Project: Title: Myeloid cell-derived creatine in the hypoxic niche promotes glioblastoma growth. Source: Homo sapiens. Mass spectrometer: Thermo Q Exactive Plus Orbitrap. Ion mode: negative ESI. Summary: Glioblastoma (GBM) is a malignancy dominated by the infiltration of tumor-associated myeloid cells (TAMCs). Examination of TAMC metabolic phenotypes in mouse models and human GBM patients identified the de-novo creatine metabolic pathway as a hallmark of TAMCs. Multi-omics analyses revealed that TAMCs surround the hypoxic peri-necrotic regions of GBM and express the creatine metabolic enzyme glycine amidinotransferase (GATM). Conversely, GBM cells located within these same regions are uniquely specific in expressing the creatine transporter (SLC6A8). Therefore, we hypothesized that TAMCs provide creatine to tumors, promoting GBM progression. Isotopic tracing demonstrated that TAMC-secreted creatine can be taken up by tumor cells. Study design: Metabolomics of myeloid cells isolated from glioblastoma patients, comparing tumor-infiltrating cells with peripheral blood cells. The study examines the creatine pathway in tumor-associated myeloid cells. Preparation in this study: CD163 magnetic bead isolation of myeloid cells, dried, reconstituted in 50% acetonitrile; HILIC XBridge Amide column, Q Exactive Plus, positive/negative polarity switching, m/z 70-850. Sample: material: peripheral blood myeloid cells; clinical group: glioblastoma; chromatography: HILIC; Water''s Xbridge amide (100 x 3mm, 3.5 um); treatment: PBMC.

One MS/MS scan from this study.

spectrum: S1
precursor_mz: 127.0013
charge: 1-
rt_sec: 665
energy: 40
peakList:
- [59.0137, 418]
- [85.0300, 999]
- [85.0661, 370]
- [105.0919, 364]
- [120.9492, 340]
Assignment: The ion is C3H4NaO4-. Another ion of the same compound would help confirm this. Much of the strong signal is not assigned to this ion.
